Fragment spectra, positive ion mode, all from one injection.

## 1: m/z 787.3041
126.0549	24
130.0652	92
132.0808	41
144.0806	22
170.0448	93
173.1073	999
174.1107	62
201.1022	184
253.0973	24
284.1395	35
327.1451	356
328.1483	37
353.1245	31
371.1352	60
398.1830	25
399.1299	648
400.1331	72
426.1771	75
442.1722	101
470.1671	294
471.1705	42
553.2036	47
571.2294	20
Small ions: 173.1073 C11H13N2+, 130.0652 C9H8N+. No formula scored well. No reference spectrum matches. Eluted at 215 s.

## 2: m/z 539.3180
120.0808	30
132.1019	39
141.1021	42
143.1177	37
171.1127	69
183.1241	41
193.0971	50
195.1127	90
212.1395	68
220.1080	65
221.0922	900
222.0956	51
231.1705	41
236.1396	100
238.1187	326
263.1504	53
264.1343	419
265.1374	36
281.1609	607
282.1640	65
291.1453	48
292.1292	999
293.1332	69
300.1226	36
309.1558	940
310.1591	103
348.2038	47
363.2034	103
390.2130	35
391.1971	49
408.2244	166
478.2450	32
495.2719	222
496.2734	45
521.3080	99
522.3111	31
Ion formula probably C25H43N6O7+. Eluted at 216 s.
Annotated peaks: 521.3080 = C25H41N6O6+ (loss of H2O); 408.2244 = C19H30N5O5+; 391.1971 = C19H27N4O5+; 363.2034 = C18H27N4O4+; 348.2038 = C17H26N5O3+; 309.1558 = C14H21N4O4+; 292.1292 = C14H18N3O4+; 291.1453 = C14H19N4O3+; 281.1609 = C13H21N4O3+; 264.1343 = C13H18N3O3+; 263.1504 = C13H19N4O2+; 238.1187 = C11H16N3O3+; 236.1396 = C12H18N3O2+; 231.1705 = C11H23N2O3+; 221.0922 = C11H13N2O3+; 220.1080 = C11H14N3O2+; 212.1395 = C10H18N3O2+; 195.1127 = C10H15N2O2+; 193.0971 = C10H13N2O2+; 183.1241 = C8H15N4O+; 171.1127 = C8H15N2O2+; 141.1021 = C7H13N2O+

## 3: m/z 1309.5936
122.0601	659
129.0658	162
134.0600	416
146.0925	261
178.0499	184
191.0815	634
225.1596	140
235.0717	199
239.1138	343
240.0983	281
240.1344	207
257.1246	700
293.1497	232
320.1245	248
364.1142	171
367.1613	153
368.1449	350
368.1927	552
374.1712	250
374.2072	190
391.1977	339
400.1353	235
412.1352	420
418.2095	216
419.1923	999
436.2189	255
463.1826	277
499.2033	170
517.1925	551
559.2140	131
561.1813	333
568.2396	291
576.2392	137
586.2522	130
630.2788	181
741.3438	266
Small ions: 146.0925 C5H12N3O2+, 129.0658 C5H9N2O2+, 122.0601 C7H8NO+. No formula scored well. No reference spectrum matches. Eluted at 220 s.

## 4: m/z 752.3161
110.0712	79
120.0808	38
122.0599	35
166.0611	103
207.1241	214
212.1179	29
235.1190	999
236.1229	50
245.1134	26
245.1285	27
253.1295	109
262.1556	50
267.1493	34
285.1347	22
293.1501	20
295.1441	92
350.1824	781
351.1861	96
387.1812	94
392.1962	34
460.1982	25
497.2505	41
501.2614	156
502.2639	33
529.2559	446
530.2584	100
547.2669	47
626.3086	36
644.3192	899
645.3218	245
Small ions: 110.0712 C5H8N3+. Formula candidates: C38H50N5O7S2+, score 0.11. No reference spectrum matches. Eluted at 220 s.

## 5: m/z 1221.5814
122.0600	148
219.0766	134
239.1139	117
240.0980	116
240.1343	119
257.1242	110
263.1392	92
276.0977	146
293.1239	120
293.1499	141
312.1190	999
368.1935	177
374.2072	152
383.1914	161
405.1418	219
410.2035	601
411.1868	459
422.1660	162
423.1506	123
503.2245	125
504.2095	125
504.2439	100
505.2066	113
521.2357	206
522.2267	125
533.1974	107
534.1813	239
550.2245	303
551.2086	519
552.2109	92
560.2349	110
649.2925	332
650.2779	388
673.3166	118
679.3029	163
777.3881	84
Small ions: 122.0600 C7H8NO+. No formula scored well. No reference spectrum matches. Eluted at 223 s.

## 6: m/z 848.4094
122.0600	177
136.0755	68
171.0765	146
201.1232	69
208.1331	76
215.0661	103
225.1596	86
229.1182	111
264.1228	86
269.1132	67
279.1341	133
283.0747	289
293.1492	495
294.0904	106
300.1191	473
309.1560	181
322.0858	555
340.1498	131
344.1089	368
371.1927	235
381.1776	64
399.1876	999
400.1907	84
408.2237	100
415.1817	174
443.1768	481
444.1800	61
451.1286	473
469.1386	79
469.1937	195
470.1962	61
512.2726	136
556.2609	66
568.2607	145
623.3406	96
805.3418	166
Small ions: 171.0765 C7H11N2O3+, 136.0755 C8H10NO+, 122.0600 C7H8NO+. No formula scored well. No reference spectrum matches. Eluted at 229 s.

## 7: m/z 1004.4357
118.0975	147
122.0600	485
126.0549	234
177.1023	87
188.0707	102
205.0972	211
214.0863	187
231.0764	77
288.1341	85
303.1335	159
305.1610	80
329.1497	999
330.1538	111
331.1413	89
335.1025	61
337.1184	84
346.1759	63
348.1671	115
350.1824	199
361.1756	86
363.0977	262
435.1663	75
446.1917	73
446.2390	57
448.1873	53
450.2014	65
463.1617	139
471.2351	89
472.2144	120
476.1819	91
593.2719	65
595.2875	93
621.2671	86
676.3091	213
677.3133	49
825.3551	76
Small ions: 126.0549 C6H8NO2+, 122.0600 C7H8NO+, 118.0975 C4H12N3O+. No formula scored well. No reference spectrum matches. Eluted at 231 s.

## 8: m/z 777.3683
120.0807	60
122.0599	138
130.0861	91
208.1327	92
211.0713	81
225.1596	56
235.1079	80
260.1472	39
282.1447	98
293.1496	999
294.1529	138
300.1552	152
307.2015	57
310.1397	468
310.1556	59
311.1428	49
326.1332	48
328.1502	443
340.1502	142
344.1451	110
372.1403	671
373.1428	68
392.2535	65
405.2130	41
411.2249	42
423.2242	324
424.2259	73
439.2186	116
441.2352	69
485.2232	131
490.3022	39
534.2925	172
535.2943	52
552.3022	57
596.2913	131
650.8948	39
Small ions: 130.0861 C6H12NO2+, 122.0599 C7H8NO+, 120.0807 C8H10N+. No formula scored well. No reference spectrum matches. Eluted at 232 s.

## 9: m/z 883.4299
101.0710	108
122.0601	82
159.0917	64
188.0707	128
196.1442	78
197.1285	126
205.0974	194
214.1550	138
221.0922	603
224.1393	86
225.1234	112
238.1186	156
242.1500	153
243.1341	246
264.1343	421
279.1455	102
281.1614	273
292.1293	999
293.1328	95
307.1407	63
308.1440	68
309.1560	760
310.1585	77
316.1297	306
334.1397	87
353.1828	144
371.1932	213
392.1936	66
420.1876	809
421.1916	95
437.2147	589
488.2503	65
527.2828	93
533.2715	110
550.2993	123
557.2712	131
Small ions: 159.0917 C10H11N2+, 122.0601 C7H8NO+, 101.0710 C4H9N2O+. No formula scored well. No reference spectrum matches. Eluted at 236 s.

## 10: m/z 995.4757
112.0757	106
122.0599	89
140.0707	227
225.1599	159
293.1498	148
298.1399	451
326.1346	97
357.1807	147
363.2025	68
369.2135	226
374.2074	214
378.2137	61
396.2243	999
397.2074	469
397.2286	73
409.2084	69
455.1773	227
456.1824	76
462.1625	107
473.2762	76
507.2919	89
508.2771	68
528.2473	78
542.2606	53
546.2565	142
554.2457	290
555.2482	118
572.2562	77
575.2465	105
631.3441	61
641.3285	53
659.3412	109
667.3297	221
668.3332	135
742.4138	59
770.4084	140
Small ions: 140.0707 C7H10NO2+, 122.0599 C7H8NO+, 112.0757 C6H10NO+. No formula scored well. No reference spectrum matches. Eluted at 236 s.

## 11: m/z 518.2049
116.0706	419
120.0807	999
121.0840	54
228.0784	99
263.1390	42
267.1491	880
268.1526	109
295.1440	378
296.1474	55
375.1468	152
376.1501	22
Likely formula C25H32N3O7P ([M+H]+, ion C25H33N3O7P+). Class: Carboxylic acids and derivatives. Eluted at 236 s.
Annotated peaks: 375.1468 = C19H24N2O4P+; 295.1440 = C18H19N2O2+; 267.1491 = C17H19N2O+; 263.1390 = C14H19N2O3+; 228.0784 = C10H15NO3P+; 120.0807 = C8H10N+; 116.0706 = C5H10NO2+

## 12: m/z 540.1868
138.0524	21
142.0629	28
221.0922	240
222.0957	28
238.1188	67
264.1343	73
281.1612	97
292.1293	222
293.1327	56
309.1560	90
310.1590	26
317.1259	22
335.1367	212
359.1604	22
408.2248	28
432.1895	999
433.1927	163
Likely formula C25H32N3O7P ([M+Na]+, ion C25H32N3NaO7P+). Class: Carboxylic acids and derivatives. Another ion of the same compound would help confirm this. Eluted at 237 s.
Annotated peaks: 432.1895 = C23H27N3NaO4+; 238.1188 = C11H16N3O3+

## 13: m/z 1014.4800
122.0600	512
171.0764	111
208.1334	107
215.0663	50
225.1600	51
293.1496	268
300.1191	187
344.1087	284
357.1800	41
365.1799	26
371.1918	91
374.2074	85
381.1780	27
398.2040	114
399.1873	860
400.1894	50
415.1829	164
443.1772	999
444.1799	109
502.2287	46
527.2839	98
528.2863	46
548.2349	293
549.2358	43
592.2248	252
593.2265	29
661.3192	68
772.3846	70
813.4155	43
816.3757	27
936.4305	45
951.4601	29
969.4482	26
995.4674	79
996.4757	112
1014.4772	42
Small ions: 171.0764 C7H11N2O3+, 122.0600 C7H8NO+. No formula scored well. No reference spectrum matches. Eluted at 240 s.

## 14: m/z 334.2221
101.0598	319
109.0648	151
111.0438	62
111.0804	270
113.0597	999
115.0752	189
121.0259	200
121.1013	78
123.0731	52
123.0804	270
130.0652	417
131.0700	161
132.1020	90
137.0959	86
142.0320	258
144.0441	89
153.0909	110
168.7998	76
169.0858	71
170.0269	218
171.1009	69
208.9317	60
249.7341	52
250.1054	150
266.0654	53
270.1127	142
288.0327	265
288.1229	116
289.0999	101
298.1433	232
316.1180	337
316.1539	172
Likely formula C16H31NO6 ([M+H]+, ion C16H32NO6+). A better scan would help confirm this. Eluted at 247 s.
Annotated peaks: 171.1009 = C9H15O3+; 169.0858 = C9H13O3+; 153.0909 = C9H13O2+; 144.0441 = C9H6NO+; 137.0959 = C9H13O+; 132.1020 = C6H14NO2+; 130.0652 = C9H8N+; 123.0804 = C8H11O+; 121.1013 = C9H13+; 115.0752 = C6H11O2+; 113.0597 = C6H9O2+; 111.0804 = C7H11O+; 111.0438 = C6H7O2+; 109.0648 = C7H9O+; 101.0598 = C5H9O2+
Ranked candidates for C16H31NO6 [M+H]+: 0.11 CCCCCCCC(O)CC(=O)NC1C(O)OC(C)C(O)C1O (in silico); 0.05 CCCCCCCC(O)CC(=O)NC1COC(CO)C(O)C1O (in silico); 0.03 CCCCCCCC(O)CC(=O)NC1CC(O)C(CO)OC1O (in silico); 0.81 not listed

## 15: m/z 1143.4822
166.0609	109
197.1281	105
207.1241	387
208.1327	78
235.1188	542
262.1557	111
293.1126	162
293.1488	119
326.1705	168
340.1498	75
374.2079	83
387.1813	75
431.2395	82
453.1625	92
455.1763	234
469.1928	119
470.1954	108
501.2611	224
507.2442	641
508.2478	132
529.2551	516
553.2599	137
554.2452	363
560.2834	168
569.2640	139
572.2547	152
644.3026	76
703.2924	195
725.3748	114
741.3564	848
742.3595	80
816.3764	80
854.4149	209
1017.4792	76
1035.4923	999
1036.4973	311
No formula scored well. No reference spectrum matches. Eluted at 248 s.

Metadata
Organism: Tumebacillus sp. BK434
Mass spectrometer: Q Exactive
Sample: strain: Tumebacillus sp. BK434; medium: R2A; method: C18 reverse phase, positive mode, Q Exactive; material: culture supernatant; extract: methanol-water (1:1)
Dataset: Populus trees 153 microbial isolates
Keywords: Populus tree, Plant-microbiome
